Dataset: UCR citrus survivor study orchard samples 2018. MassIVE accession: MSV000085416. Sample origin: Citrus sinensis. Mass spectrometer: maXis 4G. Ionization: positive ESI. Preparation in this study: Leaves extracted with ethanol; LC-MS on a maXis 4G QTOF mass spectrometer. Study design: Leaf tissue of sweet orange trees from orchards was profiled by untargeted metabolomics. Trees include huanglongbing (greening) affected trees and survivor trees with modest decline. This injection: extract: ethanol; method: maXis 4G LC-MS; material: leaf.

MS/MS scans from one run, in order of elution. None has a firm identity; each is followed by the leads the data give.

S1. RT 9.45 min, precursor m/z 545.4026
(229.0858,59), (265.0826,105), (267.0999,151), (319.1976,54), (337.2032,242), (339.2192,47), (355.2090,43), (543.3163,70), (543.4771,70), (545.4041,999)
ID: Best ion formula, uncertain: C28H58NaO8+. This ion alone may not settle the call.

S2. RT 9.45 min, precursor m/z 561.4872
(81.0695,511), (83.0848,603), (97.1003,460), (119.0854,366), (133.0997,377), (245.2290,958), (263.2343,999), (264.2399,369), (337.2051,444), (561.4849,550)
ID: Composition C36H65O4+; not identified further.

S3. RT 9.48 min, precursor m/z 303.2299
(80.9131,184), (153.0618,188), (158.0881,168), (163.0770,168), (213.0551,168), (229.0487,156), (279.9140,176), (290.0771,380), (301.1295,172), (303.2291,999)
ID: Composition C18H32NaO2+; not identified further. This ion alone may not settle the call. Some main peaks are unassigned, so the spectrum may be mixed.

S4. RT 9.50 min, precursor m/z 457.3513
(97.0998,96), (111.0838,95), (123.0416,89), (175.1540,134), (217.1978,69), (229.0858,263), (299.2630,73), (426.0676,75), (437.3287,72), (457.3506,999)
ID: Best ion formula, uncertain: C24H50NaO6+. This ion alone may not settle the call.

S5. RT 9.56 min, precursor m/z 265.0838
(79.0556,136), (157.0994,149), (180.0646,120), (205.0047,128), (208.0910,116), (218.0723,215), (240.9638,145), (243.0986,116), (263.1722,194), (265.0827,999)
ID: Composition C15H14NaO3+; not identified further. This ion alone may not settle the call.

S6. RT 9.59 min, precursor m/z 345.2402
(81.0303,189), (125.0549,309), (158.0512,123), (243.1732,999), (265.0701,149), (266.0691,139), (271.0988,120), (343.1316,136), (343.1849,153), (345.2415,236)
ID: Best ion formula, uncertain: C20H34NaO3+. Some main peaks are unassigned, so the spectrum may be mixed.

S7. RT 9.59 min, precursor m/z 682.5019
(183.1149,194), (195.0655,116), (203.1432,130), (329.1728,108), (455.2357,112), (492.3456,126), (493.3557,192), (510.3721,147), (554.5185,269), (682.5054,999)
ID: Best ion formula, uncertain: C42H68NO6+. This scan alone may not settle the call.

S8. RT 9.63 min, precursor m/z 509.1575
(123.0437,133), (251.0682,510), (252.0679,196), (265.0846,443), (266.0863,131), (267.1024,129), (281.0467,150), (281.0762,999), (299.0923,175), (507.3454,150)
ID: Best ion formula, uncertain: C29H26NaO7+. This scan alone may not settle the call.

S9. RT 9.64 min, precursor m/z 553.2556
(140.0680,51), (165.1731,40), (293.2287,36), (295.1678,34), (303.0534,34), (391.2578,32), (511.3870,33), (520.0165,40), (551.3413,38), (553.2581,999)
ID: Best ion formula, uncertain: C29H34F4N4NaO+. This ion alone may not settle the call.

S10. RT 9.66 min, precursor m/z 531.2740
(119.0859,999), (120.0888,177), (133.0643,139) (C9H9O+), (134.0676,67), (135.0817,102), (263.1289,214) (C16H15N4+), (397.1917,91), (528.3743,99), (528.4154,66), (531.2761,229) (C29H35F4N4O+ (precursor))
ID: Best ion formula, uncertain: C29H35F4N4O+. This scan alone may not settle the call. Confidence 0.82.

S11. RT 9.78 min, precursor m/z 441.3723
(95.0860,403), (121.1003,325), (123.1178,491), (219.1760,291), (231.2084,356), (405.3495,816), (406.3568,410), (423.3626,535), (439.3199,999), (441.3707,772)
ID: Best ion formula, uncertain: C30H49O2+.

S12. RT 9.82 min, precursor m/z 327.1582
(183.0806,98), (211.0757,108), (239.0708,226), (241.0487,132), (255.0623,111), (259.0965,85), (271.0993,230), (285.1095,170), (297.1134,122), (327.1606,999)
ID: Composition C20H23O4+; not identified further. This scan alone may not settle the call.

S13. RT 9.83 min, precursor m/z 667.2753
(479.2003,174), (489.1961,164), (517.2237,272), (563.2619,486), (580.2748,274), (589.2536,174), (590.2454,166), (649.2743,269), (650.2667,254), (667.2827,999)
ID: Formula: undetermined. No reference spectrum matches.

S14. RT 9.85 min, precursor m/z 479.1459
(111.1208,121), (121.0479,96), (163.1472,119), (229.0871,137), (251.0694,999) (C16H11O3+), (252.0745,209), (269.0798,371) (C16H13O4+), (326.0896,128), (426.2190,108), (477.3533,101)
ID: Composition C28H24NaO6+; not identified further. This scan alone may not settle the call. Confidence 0.95.

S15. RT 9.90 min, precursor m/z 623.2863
(460.2250,110), (476.2117,150) (C34H26N3+ (C2H13NO6 lost)), (477.2245,151) (C27H31N3O5+•), (531.2386,156) (C33H31N4O3+ (C3H8O3 lost)), (550.2634,121), (551.2668,147), (559.2336,115) (C34H31N4O4+ (C2H8O2 lost)), (605.2729,183) (C36H37N4O5+ (H2O lost)), (606.2805,135), (623.2897,999) (C36H39N4O6+ (precursor))
ID: Best ion formula, uncertain: C36H39N4O6+. Likely class: Tetrapyrroles and derivatives. Confidence 0.59.
Chance of each structure for C36H38N4O6 [M+H]+: COC(=O)CCC1=C(C)C2=NC1=CC1=NC(=CC3=NC(=Cc4[nH]c(c(=C(C)O)c4C)=C2)C(C(C)=O)=C3C)C(C)=C1CCC(=O)OC 13%; CCC1c2cc3[nH]c4c(c3C)C(=O)C(C(=O)OC)c4c3nc(cc4[nH]c(cc(n2)C1C)c(C(C)=O)c4C)C(C)C3=CCC(=O)OC 4%; none of these 83%

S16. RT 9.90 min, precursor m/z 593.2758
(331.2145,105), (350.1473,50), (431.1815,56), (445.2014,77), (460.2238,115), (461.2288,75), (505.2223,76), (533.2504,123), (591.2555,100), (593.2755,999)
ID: Best ion formula, uncertain: C35H37N4O5+.

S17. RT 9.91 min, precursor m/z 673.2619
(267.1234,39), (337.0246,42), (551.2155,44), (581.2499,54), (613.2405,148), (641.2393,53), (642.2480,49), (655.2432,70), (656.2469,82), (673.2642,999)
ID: Best ion formula, uncertain: C36H42NaO11+. This scan alone may not settle the call.

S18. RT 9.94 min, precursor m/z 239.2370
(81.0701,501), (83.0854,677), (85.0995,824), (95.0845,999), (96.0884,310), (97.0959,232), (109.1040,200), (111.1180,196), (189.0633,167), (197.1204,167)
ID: C16H31O+; most likely C16H30O as [M+H]+. No structure assigned. Some main peaks are unassigned, so the spectrum may be mixed.

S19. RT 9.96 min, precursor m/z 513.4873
(81.0691,140) (C6H9+), (83.0867,160), (85.1014,202) (C6H13+), (109.1016,155) (C8H13+), (125.1316,133) (C9H17+), (239.2376,923) (C16H31O+), (240.2402,337), (257.2481,999) (C16H33O2+), (258.2502,185), (275.2561,172)
ID: Composition C32H65O4+; not identified further. This scan alone may not settle the call. Confidence 0.98.

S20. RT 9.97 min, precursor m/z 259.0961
(189.0539,37) (C11H9O3+ (C4H6O lost)), (199.0743,22) (C13H11O2+ (C2H4O2 lost)), (201.0538,43) (C12H9O3+ (C3H6O lost)), (205.0483,73), (217.0506,72), (227.0703,50) (C14H11O3+ (CH4O lost)), (229.0499,164) (C13H9O4+ (C2H6 lost)), (243.0636,34), (244.0703,23), (259.0967,999) (C15H15O4+ (precursor))
ID: [M+H]+ of C15H14O4; a weak lead is Xanthoxyletin, COc1c2c(cc3oc(=O)ccc13)OC(C)(C)C=C2 or something close to it. This scan alone may not settle the call. Confidence 0.69.
Chance of each structure for C15H14O4 [M+H]+: Xanthoxyletin, COc1c2c(cc3oc(=O)ccc13)OC(C)(C)C=C2 21%; 4-methoxy-8,8-dimethylpyrano[2,3-f]chromen-2-one, COc1cc(=O)oc2c3c(ccc12)OC(C)(C)C=C3 12%; 5-Methoxyseselin, COc1cc2c(c3oc(=O)ccc13)C=CC(C)(C)O2 8%; Alloxanthoxyletin, COc1cc2oc(=O)ccc2c2c1C=CC(C)(C)O2 8%; 5-methoxy-2,2-dimethylpyrano[3,2-h]chromen-9-one, COc1cc2ccc(=O)oc2c2c1C=CC(C)(C)O2 6%; none of these 45%

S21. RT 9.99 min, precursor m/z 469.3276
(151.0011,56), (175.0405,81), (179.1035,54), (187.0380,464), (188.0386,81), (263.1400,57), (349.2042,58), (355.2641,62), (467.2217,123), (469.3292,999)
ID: Best ion formula, uncertain: C28H46NaO4+. This scan alone may not settle the call.

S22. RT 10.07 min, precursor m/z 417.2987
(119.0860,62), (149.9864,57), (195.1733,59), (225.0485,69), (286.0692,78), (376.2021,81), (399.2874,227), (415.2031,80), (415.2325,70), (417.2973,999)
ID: Best ion formula, uncertain: C24H42NaO4+. This scan alone may not settle the call.

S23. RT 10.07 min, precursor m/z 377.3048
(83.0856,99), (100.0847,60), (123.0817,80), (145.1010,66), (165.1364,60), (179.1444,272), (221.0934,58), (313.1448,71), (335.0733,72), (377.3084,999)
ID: Low-mass fragments fit 145.1010 C11H13+, 83.0856 C6H11+. Formula: undetermined. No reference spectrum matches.

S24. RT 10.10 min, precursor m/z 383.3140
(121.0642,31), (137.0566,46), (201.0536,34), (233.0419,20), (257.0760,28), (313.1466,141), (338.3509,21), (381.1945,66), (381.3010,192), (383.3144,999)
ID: Formula: undetermined. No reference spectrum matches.

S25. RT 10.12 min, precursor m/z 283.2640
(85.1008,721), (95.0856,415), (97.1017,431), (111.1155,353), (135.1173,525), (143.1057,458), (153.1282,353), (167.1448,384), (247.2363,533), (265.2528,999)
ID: Composition C18H35O2+; not identified further.

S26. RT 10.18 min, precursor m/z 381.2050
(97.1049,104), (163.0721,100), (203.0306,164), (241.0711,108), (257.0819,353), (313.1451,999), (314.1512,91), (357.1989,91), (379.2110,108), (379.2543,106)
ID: Best ion formula, uncertain: C24H29O4+. This scan alone may not settle the call.

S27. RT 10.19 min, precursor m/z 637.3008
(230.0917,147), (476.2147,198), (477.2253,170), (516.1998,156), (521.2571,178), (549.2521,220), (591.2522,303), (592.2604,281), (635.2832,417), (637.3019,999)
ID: Best ion formula, uncertain: C37H41N4O6+. This scan alone may not settle the call.

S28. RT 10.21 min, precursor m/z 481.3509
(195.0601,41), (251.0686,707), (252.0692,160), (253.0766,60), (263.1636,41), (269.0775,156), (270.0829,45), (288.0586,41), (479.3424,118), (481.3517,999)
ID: Formula: undetermined. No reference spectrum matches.

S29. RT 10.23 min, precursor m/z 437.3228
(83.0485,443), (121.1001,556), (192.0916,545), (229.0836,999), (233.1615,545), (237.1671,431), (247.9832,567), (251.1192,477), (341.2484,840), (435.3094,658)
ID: Formula: undetermined. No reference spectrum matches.

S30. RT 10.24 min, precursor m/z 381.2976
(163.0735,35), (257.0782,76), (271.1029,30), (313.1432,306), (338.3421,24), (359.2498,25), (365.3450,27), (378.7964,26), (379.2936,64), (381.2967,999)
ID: Composition C21H42NaO4+; not identified further. This ion alone may not settle the call.

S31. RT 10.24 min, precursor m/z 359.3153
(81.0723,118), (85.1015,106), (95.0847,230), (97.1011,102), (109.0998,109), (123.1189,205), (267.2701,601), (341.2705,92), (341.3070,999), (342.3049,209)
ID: Composition C21H43O4+; not identified further. This scan alone may not settle the call.

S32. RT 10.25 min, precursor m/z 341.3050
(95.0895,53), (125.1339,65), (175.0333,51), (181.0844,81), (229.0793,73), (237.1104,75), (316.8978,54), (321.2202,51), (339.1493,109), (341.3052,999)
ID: Composition C21H41O3+; not identified further. This scan alone may not settle the call.

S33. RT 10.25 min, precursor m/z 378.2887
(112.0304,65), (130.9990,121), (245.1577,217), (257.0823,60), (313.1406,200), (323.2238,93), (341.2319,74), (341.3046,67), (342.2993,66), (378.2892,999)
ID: Formula: undetermined. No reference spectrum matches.

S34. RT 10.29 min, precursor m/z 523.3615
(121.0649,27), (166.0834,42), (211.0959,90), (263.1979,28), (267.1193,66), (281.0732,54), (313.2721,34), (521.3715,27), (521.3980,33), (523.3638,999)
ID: Low-mass fragments fit 121.0649 C8H9O+. Formula: undetermined. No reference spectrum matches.
